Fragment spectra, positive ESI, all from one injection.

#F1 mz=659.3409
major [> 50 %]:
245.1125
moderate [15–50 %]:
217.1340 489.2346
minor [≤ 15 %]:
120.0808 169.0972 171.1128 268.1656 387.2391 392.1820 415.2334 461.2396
Likely CC(NC(=O)C(N)C(C)C)C(=O)N1CCCC1C(=O)NC(Cc1ccccc1)C(=O)N1CCCC1C(=O)NC(CCC(=O)O)C(=O)O or a close isomer (C32H46N6O9, [M+H]+). Likely class: Carboxylic acids and derivatives. Confidence 0.79. It comes off at 2.4 min.
Possible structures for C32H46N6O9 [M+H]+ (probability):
  CC(NC(=O)C(N)C(C)C)C(=O)N1CCCC1C(=O)NC(Cc1ccccc1)C(=O)N1CCCC1C(=O)NC(CCC(=O)O)C(=O)O 79%
  not listed 21%
Peak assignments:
  489.2346 C24H33N4O7+
  268.1656 C13H22N3O3+
  245.1125 C8H15N5O4+•
  217.1340 C13H17N2O+
  171.1128 C8H15N2O2+
  120.0808 C8H10N+

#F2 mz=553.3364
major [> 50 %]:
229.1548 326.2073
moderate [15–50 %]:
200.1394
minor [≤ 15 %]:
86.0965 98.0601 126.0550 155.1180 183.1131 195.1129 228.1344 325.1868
Tentatively CCC(C)C(NC(=O)C(N)CC(N)=O)C(=O)N1CCCC1C(=O)N1CCCC1C(=O)NC(CC(C)C)C(=O)O or a related isomer (C26H44N6O7, [M+H]+). Likely class: Polypeptides. This scan alone may not settle the call. Confidence 0.52. It comes off at 2.4 min.
Possible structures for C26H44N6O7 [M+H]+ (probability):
  CCC(C)C(NC(=O)C(N)CC(N)=O)C(=O)N1CCCC1C(=O)N1CCCC1C(=O)NC(CC(C)C)C(=O)O 30%
  CCC(C)C(NC(=O)C1CCCN1C(=O)C1CCCN1C(=O)C(NC(=O)C(N)CC(N)=O)C(C)CC)C(=O)O (in silico) 9%
  not listed 61%
Peak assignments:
  326.2073 C16H28N3O4+
  325.1868 C15H25N4O4+
  229.1548 C11H21N2O3+
  228.1344 C10H18N3O3+
  200.1394 C9H18N3O2+
  195.1129 C10H15N2O2+
  126.0550 C6H8NO2+
  86.0965 C5H12N+

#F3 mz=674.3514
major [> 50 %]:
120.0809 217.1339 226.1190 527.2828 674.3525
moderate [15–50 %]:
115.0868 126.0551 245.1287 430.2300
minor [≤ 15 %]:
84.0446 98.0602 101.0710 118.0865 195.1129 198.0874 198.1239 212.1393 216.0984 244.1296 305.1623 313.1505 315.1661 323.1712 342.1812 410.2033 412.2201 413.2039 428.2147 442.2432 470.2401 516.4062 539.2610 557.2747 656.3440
Likely CC(C)C(NC(=O)C(CO)NC(=O)C(CCC(N)=O)NC(=O)C1CCCN1C(=O)C1CCCN1C(=O)C(N)Cc1ccccc1)C(=O)O or a close isomer (C32H47N7O9, [M+H]+). Likely class: Polypeptides. Confidence 0.75. It comes off at 2.4 min.
Possible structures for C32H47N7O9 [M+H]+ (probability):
  CC(C)C(NC(=O)C(CO)NC(=O)C(CCC(N)=O)NC(=O)C1CCCN1C(=O)C1CCCN1C(=O)C(N)Cc1ccccc1)C(=O)O 75%
  not listed 25%
Peak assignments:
  674.3525 C32H48N7O9+ (precursor)
  527.2828 C23H39N6O8+
  430.2300 C18H32N5O7+
  428.2147 C18H30N5O7+
  413.2039 C18H29N4O7+
  412.2201 C18H30N5O6+
  410.2033 C18H28N5O6+
  342.1812 C19H24N3O3+
  245.1287 C14H17N2O2+
  244.1296 C10H18N3O4+
  226.1190 C10H16N3O3+
  217.1339 C13H17N2O+
  216.0984 C8H14N3O4+
  198.1239 C9H16N3O2+
  198.0874 C8H12N3O3+
  195.1129 C10H15N2O2+
  126.0551 C6H8NO2+
  120.0809 C8H10N+
  118.0865 C5H12NO2+
  115.0868 C5H11N2O+
  101.0710 C4H9N2O+
  98.0602 C5H8NO+
  84.0446 C4H6NO+

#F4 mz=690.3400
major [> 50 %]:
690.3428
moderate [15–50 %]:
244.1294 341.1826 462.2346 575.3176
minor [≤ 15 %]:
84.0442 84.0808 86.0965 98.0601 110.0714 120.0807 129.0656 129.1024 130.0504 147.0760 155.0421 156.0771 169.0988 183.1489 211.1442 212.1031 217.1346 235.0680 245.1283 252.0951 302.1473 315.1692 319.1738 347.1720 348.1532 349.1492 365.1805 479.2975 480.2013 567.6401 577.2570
Low-mass fragments fit 156.0771 C6H10N3O2+, 147.0760 C5H11N2O3+, 130.0504 C5H8NO3+, 129.1024 C6H13N2O+, 120.0807 C8H10N+, 110.0714 C5H8N3+, 86.0965 C5H12N+, 84.0808 C5H10N+. No confident formula. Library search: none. It comes off at 2.5 min.

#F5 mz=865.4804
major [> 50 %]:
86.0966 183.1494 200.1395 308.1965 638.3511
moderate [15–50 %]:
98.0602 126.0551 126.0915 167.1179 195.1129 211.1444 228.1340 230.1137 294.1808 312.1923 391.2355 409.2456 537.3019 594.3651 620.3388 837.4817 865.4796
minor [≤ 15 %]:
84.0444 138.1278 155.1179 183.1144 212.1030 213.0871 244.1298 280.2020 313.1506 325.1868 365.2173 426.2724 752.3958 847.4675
Low-mass fragments fit 167.1179 C9H15N2O+, 155.1179 C8H15N2O+, 138.1278 C9H16N+, 126.0915 C7H12NO+, 126.0551 C6H8NO2+, 98.0602 C5H8NO+, 86.0966 C5H12N+, 84.0444 C4H6NO+. No confident formula. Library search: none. It comes off at 2.6 min.

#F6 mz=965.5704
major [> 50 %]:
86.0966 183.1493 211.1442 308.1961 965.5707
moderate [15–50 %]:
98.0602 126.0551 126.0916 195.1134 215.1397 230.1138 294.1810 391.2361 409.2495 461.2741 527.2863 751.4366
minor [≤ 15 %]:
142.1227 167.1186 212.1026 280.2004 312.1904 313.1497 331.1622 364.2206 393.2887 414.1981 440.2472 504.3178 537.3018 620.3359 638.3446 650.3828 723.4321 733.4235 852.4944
Low-mass fragments fit 167.1186 C9H15N2O+, 126.0916 C7H12NO+, 126.0551 C6H8NO2+, 98.0602 C5H8NO+, 86.0966 C5H12N+. No confident formula. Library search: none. It comes off at 2.6 min.

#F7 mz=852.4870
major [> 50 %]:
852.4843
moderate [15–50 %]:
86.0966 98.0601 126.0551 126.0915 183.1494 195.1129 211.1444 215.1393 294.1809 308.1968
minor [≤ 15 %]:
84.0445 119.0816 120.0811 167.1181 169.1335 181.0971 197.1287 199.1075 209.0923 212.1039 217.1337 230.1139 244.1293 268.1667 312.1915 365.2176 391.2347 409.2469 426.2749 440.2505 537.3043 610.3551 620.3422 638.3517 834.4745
Mass differences fit H2O to 834.4745. Low-mass fragments fit 169.1335 C9H17N2O+, 167.1181 C9H15N2O+, 126.0915 C7H12NO+, 126.0551 C6H8NO2+, 120.0811 C8H10N+, 119.0816 C4H11N2O2+, 98.0601 C5H8NO+, 86.0966 C5H12N+, 84.0445 C4H6NO+. No confident formula. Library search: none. It comes off at 2.6 min.

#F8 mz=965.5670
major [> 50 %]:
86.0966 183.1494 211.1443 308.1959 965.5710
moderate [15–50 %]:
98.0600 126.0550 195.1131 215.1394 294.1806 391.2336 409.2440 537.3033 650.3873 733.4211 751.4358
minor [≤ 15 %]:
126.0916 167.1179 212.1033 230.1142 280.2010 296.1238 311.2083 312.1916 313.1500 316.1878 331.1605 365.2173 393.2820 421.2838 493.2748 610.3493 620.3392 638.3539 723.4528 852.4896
Best ion formula, uncertain: C45H77N10O13+. Confidence 0.51. It comes off at 2.6 min.
Peak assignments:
  965.5710 C45H77N10O13+ (precursor)
  852.4896 C44H66N7O10+
  610.3493 C34H48N3O7+
  421.2838 C23H33N8+
  393.2820 C16H37N6O5+
  312.1916 C15H26N3O4+
  311.2083 C15H27N4O3+
  308.1959 C14H24N6O2+•
  296.1238 C13H18N3O5+
  215.1394 C10H19N2O3+
  212.1033 C9H14N3O3+
  211.1443 C11H19N2O2+
  195.1131 C10H15N2O2+
  183.1494 C10H19N2O+
  167.1179 C9H15N2O+
  126.0916 C7H12NO+
  126.0550 C6H8NO2+
  98.0600 C5H8NO+
  86.0966 C5H12N+

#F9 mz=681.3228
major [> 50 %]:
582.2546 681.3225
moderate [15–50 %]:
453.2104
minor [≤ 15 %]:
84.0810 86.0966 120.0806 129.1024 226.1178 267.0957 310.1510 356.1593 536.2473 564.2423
Likely formula C32H46N6O9 ([M+Na]+, ion C32H46N6NaO9+). This scan alone may not settle the call. Confidence 0.91. It comes off at 2.6 min.
Peak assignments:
  681.3225 C32H46N6NaO9+ (precursor)
  564.2423 C27H35N5NaO7+
  536.2473 C26H35N5NaO6+
  356.1593 C17H23N3NaO4+
  267.0957 C10H16N2NaO5+
  129.1024 C6H13N2O+
  86.0966 C5H12N+

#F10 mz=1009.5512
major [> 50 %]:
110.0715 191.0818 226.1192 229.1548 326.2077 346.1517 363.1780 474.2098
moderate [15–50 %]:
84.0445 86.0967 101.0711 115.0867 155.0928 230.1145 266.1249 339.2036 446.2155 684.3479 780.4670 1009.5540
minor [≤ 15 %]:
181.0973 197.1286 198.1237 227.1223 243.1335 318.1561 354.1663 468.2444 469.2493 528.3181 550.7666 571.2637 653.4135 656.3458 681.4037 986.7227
Low-mass fragments fit 155.0928 C6H11N4O+, 115.0867 C5H11N2O+, 110.0715 C5H8N3+, 101.0711 C4H9N2O+, 86.0967 C5H12N+, 84.0445 C4H6NO+. No confident formula. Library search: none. It comes off at 2.6 min.

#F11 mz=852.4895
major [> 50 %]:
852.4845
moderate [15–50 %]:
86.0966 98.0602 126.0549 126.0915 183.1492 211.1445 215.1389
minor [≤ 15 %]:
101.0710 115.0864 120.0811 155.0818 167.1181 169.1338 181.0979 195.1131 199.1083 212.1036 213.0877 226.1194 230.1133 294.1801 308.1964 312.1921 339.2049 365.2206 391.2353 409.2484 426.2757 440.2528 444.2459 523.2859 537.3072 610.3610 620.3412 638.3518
Low-mass fragments fit 169.1338 C9H17N2O+, 167.1181 C9H15N2O+, 155.0818 C7H11N2O2+, 126.0915 C7H12NO+, 126.0549 C6H8NO2+, 120.0811 C8H10N+, 115.0864 C5H11N2O+, 101.0710 C4H9N2O+, 98.0602 C5H8NO+, 86.0966 C5H12N+. No confident formula. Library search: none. It comes off at 2.6 min.

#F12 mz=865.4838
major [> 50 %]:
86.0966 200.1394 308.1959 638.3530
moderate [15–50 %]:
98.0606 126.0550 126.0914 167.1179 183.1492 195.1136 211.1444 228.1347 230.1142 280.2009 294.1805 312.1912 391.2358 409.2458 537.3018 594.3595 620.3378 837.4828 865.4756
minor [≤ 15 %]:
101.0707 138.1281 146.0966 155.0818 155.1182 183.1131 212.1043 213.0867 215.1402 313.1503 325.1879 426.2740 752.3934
Low-mass fragments fit 167.1179 C9H15N2O+, 155.1182 C8H15N2O+, 155.0818 C7H11N2O2+, 146.0966 C10H12N+, 138.1281 C9H16N+, 126.0914 C7H12NO+, 126.0550 C6H8NO2+, 101.0707 C4H9N2O+, 98.0606 C5H8NO+, 86.0966 C5H12N+. No confident formula. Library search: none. It comes off at 2.6 min.

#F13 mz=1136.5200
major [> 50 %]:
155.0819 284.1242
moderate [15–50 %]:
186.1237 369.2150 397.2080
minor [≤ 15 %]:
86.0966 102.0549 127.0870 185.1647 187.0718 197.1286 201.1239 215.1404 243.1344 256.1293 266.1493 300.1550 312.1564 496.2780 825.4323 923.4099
Low-mass fragments fit 155.0819 C7H11N2O2+, 127.0870 C6H11N2O+, 102.0549 C4H8NO2+, 86.0966 C5H12N+. No confident formula. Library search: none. It comes off at 2.7 min.

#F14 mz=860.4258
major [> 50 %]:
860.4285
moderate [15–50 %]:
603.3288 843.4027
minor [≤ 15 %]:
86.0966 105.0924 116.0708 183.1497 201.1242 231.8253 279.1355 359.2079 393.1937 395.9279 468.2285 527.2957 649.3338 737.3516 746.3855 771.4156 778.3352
Likely formula C41H59N9O10 ([M+Na]+, ion C41H59N9NaO10+). This scan alone may not settle the call. Confidence 0.73. It comes off at 2.7 min.
Possible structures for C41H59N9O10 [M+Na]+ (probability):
  CCC(C)C(NC(=O)C1CCCN1C(=O)CNC(=O)C1CCCN1C(=O)C(Cc1ccccc1)NC(=O)C1CCCN1)C(=O)N1CCCC1C(=O)NC(CC(N)=O)C(=O)O 16%
  CC(C)CC(NC(=O)C1CCCN1C(=O)CNC(=O)C1CCCN1C(=O)C(Cc1ccccc1)NC(=O)C1CCCN1)C(=O)N1CCCC1C(=O)NC(CC(N)=O)C(=O)O (in silico) 6%
  not listed 78%
Peak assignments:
  860.4285 C41H59N9NaO10+ (precursor)
  843.4027 C41H56N8NaO10+ (loss of NH3)
  771.4156 C39H56N8NaO7+ (loss of C2H3NO3)
  201.1242 C9H17N2O3+
  183.1497 C10H19N2O+
  116.0708 C5H10NO2+
  86.0966 C5H12N+

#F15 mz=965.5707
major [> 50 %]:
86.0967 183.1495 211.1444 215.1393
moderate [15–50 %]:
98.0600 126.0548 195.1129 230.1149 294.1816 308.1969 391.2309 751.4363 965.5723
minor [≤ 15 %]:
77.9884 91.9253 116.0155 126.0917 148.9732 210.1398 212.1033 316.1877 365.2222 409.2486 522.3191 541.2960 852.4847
Best ion formula, uncertain: C45H77N10O13+. Confidence 0.51. It comes off at 2.7 min.
Peak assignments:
  965.5723 C45H77N10O13+ (precursor)
  409.2486 C25H33N2O3+
  365.2222 C23H29N2O2+
  308.1969 C16H26N3O3+
  294.1816 C15H24N3O3+
  230.1149 C10H12N7+
  215.1393 C10H19N2O3+
  212.1033 C9H14N3O3+
  211.1444 C11H19N2O2+
  195.1129 C10H15N2O2+
  183.1495 C10H19N2O+
  126.0917 C7H12NO+
  126.0548 C6H8NO2+
  98.0600 C5H8NO+
  86.0967 C5H12N+

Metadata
Organism or sample type: Bacillus subtilis
Instrument: Q Exactive
Preparation in this study: Cultures in LB at 30 C for 18 h; cells quenched in cold methanol, sonicated, dried, resuspended in 50% methanol with 1% formic acid; C18 Kinetex column, Q-Exactive positive DDA, resolution 17,500.
Study design: Bacillus subtilis ALBA01 was compared before (pre-ST) and after (post-ST) coculture with the soil fungus Setophoma terrestris, along with a B. subtilis 3610 wild type and a surfactin (srfAA) knockout. Cells and cell-free supernatants were profiled by LC-MS/MS to find metabolite differences, notably lipopeptides.
Medium: LB
Material: whole cells
Project: Bacilus subtilis fungus interaction II
Tags: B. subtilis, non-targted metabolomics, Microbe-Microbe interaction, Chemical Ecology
